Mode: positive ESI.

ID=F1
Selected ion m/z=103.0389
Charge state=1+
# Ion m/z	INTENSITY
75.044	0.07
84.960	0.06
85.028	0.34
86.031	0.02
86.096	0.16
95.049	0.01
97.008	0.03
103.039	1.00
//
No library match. No formula scored well. Precursor loses H2O to 85.028, CO to 75.044. Low-mass fragments fit 85.028 C4H5O2+, 75.044 C3H7O2+. Elutes at 189 s.

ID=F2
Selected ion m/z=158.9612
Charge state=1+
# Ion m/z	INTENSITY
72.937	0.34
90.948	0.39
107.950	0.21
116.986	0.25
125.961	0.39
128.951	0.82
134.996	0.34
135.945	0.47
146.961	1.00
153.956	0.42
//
Likely inorganic or metal-containing ion. (p = 0.80). Elutes at 189 s.

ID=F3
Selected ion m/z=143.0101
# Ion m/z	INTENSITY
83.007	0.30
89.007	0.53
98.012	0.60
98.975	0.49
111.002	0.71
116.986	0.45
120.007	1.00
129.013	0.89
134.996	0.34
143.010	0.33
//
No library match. No formula scored well. Elutes at 190 s.

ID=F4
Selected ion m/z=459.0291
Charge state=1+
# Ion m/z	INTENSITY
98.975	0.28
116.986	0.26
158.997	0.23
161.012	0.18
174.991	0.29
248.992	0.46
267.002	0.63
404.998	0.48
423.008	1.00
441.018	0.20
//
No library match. No formula scored well. Precursor loses H2O to 441.018, 2 H2O to 423.008, 3 H2O to 404.998. Elutes at 192 s.

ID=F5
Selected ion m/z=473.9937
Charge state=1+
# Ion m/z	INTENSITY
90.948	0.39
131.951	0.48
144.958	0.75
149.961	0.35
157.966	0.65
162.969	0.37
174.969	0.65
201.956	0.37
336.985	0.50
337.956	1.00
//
Likely inorganic or metal-containing ion. (p = 0.80). Elutes at 192 s.

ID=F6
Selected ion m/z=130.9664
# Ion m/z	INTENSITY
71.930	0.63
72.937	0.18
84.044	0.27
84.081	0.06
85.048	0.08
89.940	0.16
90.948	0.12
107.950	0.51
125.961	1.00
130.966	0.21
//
Likely inorganic or metal-containing ion. (p = 0.80). Elutes at 193 s.

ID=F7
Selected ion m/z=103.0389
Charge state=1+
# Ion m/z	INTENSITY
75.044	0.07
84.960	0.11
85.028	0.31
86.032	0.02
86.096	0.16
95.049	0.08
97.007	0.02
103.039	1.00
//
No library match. No formula scored well. Precursor loses H2O to 85.028, CO to 75.044. Low-mass fragments fit 85.028 C4H5O2+, 75.044 C3H7O2+. Elutes at 198 s.

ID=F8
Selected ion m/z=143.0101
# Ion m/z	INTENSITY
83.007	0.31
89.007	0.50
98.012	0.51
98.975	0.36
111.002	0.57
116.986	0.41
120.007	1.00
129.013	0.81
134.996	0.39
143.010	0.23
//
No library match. No formula scored well. Elutes at 199 s.

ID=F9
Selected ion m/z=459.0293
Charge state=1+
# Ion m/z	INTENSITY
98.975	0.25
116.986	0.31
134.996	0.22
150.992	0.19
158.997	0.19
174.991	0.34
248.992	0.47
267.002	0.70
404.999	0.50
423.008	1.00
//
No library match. No formula scored well. Precursor loses 2 H2O to 423.008, 3 H2O to 404.999. Elutes at 201 s.

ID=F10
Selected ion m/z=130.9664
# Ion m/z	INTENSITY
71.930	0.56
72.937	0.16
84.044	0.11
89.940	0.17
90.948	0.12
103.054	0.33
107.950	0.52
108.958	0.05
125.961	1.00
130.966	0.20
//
Likely inorganic or metal-containing ion. (p = 0.80). Elutes at 202 s.

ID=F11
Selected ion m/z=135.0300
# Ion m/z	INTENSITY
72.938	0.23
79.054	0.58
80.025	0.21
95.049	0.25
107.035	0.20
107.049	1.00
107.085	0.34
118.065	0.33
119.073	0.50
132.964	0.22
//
Composition C5H3N4O+; not identified further. A better scan would help confirm this. Much of the strong signal is not assigned to this ion. Elutes at 204 s.

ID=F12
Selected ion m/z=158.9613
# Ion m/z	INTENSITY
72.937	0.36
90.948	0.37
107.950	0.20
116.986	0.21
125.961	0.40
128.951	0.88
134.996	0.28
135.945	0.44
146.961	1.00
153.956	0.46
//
Likely inorganic or metal-containing ion. (p = 0.80). Elutes at 207 s.

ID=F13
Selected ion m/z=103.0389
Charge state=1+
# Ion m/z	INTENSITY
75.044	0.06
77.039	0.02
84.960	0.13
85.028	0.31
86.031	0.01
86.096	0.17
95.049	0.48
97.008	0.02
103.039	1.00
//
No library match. No formula scored well. Precursor loses H2O to 85.028, CO to 75.044. Low-mass fragments fit 85.028 C4H5O2+, 75.044 C3H7O2+. Elutes at 208 s.

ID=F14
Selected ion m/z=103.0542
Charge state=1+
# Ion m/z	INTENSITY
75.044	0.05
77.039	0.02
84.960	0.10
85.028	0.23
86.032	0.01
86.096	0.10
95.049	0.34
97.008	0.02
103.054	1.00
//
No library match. No formula scored well. Low-mass fragments fit 77.039 C6H5+. Elutes at 210 s.

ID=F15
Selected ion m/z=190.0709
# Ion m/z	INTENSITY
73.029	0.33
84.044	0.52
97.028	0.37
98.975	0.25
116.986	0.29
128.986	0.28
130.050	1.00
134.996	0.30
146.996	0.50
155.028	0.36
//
Tentatively N-acetyl-dl-glutamic acid, CC(=O)NC(CCC(=O)O)C(=O)O (C7H11NO5, [M+H]+). Much of the strong signal is not assigned to this ion. Elutes at 212 s.

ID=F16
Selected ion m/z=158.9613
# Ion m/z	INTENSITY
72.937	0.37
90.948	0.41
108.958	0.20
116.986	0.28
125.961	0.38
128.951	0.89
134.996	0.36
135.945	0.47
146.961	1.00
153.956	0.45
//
Likely inorganic or metal-containing ion. (p = 0.80). Elutes at 216 s.

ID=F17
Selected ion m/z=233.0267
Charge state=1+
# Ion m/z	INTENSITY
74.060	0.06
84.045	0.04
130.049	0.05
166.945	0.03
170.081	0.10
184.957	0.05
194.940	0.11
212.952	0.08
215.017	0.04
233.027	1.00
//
Ion formula probably C6H10NaO8+. A better scan would help confirm this. Elutes at 217 s.

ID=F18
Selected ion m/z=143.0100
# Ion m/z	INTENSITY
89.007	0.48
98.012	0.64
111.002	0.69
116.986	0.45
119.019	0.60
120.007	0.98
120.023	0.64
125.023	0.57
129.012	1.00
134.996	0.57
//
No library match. No formula scored well. Elutes at 217 s.

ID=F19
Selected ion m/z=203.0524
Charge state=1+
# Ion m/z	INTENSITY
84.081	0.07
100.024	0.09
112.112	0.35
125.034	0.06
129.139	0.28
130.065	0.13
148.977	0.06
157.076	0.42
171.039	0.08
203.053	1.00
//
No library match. No formula scored well. Low-mass fragments fit 171.039 C6H7N2O4+, 157.076 C10H9N2+, 130.065 C9H8N+, 125.034 C5H5N2O2+. Possible markers: 130.065 (indole methylene). Elutes at 219 s.

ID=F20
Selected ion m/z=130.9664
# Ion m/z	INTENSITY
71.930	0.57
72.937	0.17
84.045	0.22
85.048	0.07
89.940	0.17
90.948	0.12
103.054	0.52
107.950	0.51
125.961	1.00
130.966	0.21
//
Likely inorganic or metal-containing ion. (p = 0.80). Elutes at 220 s.

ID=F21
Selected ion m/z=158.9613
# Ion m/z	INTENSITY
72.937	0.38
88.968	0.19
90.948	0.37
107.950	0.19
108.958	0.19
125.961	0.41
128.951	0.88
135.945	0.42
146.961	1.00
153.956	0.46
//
Likely inorganic or metal-containing ion. (p = 0.80). Elutes at 226 s.

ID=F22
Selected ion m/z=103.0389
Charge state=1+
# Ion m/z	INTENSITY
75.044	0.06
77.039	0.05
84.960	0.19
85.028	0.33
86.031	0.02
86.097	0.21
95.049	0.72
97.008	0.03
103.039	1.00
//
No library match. No formula scored well. Precursor loses H2O to 85.028. Low-mass fragments fit 85.028 C4H5O2+, 75.044 C3H7O2+. Elutes at 227 s.

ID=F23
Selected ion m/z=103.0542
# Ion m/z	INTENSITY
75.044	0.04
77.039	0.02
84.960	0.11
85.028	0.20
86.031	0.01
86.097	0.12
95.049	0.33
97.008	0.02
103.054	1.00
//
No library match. No formula scored well. Low-mass fragments fit 77.039 C6H5+. Elutes at 228 s.

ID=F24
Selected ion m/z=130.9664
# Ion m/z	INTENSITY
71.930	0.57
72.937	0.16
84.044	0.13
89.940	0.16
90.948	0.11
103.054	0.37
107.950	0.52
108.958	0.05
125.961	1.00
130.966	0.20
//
Likely inorganic or metal-containing ion. (p = 0.80). Elutes at 229 s.

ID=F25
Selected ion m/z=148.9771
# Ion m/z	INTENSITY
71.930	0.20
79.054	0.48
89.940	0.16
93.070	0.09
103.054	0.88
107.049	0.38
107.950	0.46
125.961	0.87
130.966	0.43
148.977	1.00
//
Probably not a sample metabolite as such: iron adduct ion, FeC2H7NO3+. (p = 0.97). Elutes at 230 s.

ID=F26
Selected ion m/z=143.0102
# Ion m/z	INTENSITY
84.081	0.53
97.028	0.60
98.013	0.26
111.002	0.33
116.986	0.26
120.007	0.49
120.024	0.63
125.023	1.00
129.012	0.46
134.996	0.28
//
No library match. No formula scored well. Elutes at 231 s.

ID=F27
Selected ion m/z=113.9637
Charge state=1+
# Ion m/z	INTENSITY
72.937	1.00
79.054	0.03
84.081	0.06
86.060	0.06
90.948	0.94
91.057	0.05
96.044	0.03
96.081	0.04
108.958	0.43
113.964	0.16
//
Probably not a sample metabolite as such: iron adduct ion, FeC2H4NO+. (p = 0.97). Elutes at 231 s.

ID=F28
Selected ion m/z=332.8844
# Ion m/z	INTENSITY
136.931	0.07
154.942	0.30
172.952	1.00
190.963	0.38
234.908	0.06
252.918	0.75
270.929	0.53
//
Likely inorganic or metal-containing ion. (p = 0.80). Elutes at 234 s.

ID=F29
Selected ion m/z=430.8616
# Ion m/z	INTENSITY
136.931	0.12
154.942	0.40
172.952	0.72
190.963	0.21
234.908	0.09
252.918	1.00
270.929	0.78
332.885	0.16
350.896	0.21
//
Likely inorganic or metal-containing ion. (p = 0.80). Elutes at 234 s.

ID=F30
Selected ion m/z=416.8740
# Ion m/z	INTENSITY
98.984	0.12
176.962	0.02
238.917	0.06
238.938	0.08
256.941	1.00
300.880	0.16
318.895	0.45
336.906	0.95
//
Likely inorganic or metal-containing ion. (p = 0.80). Elutes at 236 s.

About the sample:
Sample origin: Solanum lycopersicum
MS platform: Q Exactive
Study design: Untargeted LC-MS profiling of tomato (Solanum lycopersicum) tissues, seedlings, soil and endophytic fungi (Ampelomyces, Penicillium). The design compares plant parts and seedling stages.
Sample metadata: extract: methanol-water (1:1); time: 24h; material: Seedling; method: Scherzo column, positive ESI, Q Exactive
Project: Tomato Endophyte Positive Mode
Repository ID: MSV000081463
